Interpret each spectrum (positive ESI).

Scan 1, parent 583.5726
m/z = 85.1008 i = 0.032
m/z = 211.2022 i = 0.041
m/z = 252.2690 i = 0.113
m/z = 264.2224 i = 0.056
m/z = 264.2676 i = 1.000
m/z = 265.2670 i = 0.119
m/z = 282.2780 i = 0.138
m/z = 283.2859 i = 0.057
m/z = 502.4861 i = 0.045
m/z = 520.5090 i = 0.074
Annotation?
Tentatively the lipid Cer 36:1;O2 (C36H71NO3, [M+NH4]+). Elutes at 718 s.

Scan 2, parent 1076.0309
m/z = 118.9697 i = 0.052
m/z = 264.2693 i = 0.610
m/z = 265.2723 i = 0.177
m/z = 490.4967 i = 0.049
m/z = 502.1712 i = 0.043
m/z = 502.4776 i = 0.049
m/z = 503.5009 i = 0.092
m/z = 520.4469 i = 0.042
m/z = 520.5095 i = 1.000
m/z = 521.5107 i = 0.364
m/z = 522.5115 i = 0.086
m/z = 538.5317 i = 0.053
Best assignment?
Ion formula C68H135N2O6+; adduct and structure open. Some main peaks are unassigned, so the spectrum may be mixed. Elutes at 720 s.

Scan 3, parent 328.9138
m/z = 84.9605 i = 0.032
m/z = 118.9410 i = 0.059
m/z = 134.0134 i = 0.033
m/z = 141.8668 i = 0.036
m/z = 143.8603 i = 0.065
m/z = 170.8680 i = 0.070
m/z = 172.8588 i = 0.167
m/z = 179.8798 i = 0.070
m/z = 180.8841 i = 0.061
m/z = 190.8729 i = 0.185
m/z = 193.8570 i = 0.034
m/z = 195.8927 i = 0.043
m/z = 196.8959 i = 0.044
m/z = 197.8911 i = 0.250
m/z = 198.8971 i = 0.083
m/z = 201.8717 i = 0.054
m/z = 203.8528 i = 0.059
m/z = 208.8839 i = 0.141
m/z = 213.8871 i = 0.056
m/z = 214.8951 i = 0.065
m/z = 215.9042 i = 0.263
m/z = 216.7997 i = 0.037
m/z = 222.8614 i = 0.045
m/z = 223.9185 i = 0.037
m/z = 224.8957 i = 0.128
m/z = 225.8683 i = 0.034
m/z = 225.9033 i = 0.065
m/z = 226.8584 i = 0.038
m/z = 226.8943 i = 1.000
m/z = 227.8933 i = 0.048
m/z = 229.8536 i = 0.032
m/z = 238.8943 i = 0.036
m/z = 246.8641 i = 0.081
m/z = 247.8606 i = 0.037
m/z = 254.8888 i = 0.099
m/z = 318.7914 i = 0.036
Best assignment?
Reads as inorganic or metal-containing ion. Elutes at 833 s.

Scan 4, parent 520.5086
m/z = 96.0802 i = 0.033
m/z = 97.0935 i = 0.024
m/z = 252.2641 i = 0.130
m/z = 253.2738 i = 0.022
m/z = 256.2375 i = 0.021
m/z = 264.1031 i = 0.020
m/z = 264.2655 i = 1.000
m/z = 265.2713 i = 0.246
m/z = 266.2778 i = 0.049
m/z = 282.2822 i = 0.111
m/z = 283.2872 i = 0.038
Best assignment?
Ion formula C34H66NO2+; adduct and structure open. This ion alone may not settle the call. Some main peaks are unassigned, so the spectrum may be mixed. Elutes at 721 s.

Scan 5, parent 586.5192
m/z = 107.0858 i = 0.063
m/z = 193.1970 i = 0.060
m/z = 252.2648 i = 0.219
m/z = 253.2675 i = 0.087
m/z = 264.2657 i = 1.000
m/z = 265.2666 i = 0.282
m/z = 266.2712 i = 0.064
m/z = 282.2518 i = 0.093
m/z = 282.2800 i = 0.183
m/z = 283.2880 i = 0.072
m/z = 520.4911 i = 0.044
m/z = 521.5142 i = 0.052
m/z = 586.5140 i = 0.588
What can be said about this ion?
Ion formula C38H68NO3+; adduct and structure open. A better scan would help confirm this. Some main peaks are unassigned, so the spectrum may be mixed. Elutes at 726 s.

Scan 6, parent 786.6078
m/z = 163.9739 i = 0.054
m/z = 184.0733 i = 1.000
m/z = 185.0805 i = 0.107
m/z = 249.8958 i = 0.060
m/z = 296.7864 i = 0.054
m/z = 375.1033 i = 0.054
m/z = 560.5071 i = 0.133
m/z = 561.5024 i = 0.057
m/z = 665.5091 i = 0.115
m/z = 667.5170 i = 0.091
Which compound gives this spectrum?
Tentatively the lipid SM 38:4;O3 (C43H81N2O7P, [M+NH4]+). Elutes at 732 s.

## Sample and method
Species: Mus musculus
Instrument: maXis
Background: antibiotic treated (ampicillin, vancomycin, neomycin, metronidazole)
Extract: methanol-water (7:3)
Health: healthy
Treatment: gavage of Tyrosocholic acid
Material: gall bladder
Method: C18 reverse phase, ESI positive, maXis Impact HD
Data set: Antibiotic Mice All Tissue
